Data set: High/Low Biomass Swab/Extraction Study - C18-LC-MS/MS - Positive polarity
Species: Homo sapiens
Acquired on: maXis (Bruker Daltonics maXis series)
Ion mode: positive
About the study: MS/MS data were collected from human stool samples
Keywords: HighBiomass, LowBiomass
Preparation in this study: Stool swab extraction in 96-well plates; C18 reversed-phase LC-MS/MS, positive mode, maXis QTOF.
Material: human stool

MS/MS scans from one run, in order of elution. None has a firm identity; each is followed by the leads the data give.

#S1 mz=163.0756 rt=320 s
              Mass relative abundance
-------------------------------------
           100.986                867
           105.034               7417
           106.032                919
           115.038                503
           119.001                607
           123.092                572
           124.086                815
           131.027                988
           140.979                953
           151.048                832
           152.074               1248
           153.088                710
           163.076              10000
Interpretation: C10H11O2+; most likely C10H10O2 as [M+H]+. No structure assigned.
Structure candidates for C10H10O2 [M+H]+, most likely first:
- 0.29 Benzoylacetone, CC(=O)CC(=O)c1ccccc1
- 0.11 1-(7-methoxycyclohepta-1,3,4,6-tetraen-1-yl)ethanone, COC1=CC=C=CC=C1C(C)=O
- 0.09 Allyl benzoate, C=CCOC(=O)c1ccccc1
- 0.51 none of these
Fragment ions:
- 105.034 C7H5O+ loss of C3H6O
- 163.076 C10H11O2+ (precursor)

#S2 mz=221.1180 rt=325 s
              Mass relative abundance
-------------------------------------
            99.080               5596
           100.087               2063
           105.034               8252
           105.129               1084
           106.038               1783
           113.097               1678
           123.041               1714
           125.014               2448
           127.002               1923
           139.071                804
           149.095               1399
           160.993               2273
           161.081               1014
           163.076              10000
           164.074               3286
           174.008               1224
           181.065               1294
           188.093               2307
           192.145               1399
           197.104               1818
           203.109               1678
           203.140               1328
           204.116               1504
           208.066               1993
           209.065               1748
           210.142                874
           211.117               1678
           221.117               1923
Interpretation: C13H17O3+; most likely C13H16O3 as [M+H]+. No structure assigned.

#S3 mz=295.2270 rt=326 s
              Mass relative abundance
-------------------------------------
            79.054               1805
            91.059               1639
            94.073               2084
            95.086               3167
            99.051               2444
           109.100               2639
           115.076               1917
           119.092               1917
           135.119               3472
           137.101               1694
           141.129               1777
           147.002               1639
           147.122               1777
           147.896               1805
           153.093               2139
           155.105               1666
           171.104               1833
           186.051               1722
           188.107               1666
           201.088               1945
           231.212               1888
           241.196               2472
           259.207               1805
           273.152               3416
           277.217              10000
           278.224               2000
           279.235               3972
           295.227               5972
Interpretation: Composition C18H31O3+; not identified further. Much of the strong signal is not assigned to this ion.

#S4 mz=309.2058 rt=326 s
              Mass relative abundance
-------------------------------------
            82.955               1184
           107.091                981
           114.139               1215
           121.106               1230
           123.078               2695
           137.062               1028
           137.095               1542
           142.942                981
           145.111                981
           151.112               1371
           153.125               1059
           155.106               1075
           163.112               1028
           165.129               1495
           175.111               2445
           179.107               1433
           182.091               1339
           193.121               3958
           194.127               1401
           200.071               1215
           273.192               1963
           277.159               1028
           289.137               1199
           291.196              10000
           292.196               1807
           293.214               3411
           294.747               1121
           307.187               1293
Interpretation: Ion formula probably C18H29O4+.
Fragment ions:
- 137.095 C9H13O+
- 151.112 C10H15O+
- 155.106 C9H15O2+
- 163.112 C11H15O+
- 165.129 C11H17O+
- 175.111 C12H15O+
- 179.107 C11H15O2+
- 193.121 C12H17O2+
- 291.196 C18H27O3+ loss of H2O

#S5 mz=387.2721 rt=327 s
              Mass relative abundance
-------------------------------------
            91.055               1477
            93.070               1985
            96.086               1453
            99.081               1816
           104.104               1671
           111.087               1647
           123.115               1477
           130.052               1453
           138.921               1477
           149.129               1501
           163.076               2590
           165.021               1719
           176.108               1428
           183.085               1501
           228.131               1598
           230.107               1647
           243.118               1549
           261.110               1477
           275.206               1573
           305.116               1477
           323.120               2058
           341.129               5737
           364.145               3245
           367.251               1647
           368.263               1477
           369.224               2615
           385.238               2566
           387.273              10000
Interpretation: Small ions: 91.055 C7H7+.

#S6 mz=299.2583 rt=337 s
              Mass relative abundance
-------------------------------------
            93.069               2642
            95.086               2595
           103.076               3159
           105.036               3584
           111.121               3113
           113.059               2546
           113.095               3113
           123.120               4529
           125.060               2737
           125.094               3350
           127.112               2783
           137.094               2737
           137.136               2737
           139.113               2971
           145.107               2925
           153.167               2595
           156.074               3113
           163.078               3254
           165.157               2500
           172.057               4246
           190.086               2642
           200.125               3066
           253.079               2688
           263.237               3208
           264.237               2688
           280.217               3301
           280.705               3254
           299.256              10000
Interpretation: Ion formula probably C18H35O3+. Much of the strong signal is not assigned to this ion.

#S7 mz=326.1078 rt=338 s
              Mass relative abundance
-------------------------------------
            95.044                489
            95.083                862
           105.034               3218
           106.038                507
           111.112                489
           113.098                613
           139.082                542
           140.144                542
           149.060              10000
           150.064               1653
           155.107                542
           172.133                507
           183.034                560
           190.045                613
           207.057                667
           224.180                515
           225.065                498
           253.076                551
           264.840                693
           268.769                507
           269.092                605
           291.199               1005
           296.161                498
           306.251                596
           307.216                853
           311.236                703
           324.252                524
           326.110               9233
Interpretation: Small ions: 140.144 C9H18N+, 113.098 C7H13O+.

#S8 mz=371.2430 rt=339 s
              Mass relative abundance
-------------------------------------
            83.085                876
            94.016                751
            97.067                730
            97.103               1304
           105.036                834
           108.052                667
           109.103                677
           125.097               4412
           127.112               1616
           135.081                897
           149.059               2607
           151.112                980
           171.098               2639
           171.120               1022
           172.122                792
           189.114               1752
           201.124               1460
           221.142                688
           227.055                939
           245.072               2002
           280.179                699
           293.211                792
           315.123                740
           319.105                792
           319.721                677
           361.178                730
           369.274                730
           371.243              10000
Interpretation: Ion formula probably C20H35O6+. Another ion of the same compound would help confirm this.

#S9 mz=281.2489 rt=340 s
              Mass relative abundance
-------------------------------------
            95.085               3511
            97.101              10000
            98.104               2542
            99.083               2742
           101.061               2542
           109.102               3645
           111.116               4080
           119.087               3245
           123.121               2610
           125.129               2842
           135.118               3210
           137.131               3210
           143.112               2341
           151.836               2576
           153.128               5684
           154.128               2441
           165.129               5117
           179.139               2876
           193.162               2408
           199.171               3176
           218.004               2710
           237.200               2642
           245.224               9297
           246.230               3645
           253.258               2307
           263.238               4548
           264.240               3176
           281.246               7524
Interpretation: Composition C18H33O2+; not identified further.

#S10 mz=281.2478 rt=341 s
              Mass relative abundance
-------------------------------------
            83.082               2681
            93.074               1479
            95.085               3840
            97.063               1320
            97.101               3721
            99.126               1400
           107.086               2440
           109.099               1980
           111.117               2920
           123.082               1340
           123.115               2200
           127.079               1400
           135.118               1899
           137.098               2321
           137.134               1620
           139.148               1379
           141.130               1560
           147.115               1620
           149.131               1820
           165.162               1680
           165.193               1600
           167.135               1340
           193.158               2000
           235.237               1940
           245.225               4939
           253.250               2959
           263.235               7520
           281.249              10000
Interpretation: Composition C18H33O2+; not identified further.

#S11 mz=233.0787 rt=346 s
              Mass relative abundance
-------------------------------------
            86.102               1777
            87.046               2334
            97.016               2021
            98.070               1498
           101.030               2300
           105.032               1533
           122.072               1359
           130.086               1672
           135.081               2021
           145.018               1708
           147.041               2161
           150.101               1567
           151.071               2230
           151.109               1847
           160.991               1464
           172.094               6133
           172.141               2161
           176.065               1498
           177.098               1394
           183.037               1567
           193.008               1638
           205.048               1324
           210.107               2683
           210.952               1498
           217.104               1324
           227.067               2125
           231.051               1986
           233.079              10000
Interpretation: Ion formula probably C11H14NaO4+. Another ion of the same compound would help confirm this. Much of the strong signal is not assigned to this ion.

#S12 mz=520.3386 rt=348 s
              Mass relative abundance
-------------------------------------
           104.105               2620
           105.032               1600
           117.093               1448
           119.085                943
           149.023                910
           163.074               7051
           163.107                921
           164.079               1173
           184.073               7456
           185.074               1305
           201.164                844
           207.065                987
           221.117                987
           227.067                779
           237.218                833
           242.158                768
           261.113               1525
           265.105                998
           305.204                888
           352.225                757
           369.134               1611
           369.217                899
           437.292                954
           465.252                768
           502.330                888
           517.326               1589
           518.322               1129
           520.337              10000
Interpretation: Ion formula probably C26H51NO7P+. This scan alone may not settle the call.
Fragment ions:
- 105.032 C7H5O+
- 119.085 C9H11+
- 149.023 C8H5O3+
- 163.074 C10H11O2+
- 184.073 C5H15NO4P+
- 201.164 C15H21+
- 207.065 C11H11O4+
- 221.117 C13H17O3+
- 227.067 C7H16O6P+
- 261.113 C15H17O4+
- 352.225 C16H35NO5P+
- 502.330 C26H49NO6P+ loss of H2O
- 520.337 C26H51NO7P+ (precursor)

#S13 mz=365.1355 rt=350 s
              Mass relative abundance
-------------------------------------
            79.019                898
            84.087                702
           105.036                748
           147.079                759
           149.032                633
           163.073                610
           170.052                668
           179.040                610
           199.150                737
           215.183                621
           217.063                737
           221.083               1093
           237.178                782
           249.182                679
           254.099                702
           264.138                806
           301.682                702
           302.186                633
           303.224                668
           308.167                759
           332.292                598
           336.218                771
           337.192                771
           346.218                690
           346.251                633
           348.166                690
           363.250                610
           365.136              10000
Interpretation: Composition C20H22NaO5+; not identified further. Another ion of the same compound would help confirm this.

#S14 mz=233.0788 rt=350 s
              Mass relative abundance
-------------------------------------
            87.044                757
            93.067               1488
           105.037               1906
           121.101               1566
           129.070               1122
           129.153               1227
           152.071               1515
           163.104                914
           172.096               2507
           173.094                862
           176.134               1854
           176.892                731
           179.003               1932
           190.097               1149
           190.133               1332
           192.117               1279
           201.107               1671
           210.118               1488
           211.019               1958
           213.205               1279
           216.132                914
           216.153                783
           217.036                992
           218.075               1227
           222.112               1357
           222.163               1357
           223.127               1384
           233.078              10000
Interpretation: Ion formula probably C11H14NaO4+. Another ion of the same compound would help confirm this. Much of the strong signal is not assigned to this ion.

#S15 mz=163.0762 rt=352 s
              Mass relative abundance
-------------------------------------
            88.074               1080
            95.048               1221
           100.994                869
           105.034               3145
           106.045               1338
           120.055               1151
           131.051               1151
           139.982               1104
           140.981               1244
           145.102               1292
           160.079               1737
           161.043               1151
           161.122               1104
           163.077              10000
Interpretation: Ion formula probably C10H11O2+. May be an in-source fragment.

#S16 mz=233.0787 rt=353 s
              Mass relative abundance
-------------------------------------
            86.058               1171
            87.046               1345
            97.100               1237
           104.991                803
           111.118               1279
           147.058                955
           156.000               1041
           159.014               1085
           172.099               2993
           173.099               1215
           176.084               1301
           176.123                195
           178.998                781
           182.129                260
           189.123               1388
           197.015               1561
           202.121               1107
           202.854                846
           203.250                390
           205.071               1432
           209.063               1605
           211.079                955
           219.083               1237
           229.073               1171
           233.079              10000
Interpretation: Ion formula probably C11H14NaO4+. Another ion of the same compound would help confirm this. Much of the strong signal is not assigned to this ion.

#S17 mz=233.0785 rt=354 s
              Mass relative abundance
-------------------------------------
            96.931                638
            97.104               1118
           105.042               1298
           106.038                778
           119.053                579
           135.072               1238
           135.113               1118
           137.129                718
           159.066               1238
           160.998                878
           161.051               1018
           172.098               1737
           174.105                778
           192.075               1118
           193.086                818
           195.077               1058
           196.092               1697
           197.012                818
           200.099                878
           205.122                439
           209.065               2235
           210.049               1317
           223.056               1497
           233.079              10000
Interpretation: Ion formula probably C11H14NaO4+. Another ion of the same compound would help confirm this. Much of the strong signal is not assigned to this ion.

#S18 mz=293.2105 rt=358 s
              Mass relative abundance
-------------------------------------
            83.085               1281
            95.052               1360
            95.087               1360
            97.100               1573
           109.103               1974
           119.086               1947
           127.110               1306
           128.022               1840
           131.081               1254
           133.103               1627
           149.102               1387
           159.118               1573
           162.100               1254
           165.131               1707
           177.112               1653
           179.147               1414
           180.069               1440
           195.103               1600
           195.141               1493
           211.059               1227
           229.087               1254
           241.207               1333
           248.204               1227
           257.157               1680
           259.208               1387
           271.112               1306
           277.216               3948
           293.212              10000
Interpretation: Ion formula probably C18H29O3+. Much of the strong signal is not assigned to this ion.

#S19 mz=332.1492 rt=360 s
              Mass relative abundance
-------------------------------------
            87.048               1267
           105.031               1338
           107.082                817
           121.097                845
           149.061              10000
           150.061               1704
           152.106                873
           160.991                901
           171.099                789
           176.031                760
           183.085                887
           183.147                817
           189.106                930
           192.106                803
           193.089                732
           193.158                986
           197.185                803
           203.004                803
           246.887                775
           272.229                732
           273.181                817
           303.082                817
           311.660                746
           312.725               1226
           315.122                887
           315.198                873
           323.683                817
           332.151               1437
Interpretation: Ion formula probably C18H22NO5+.
Fragment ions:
- 149.061 C9H9O2+
- 152.106 C9H14NO+
- 315.122 C18H19O5+ loss of NH3
- 332.151 C18H22NO5+ (precursor)
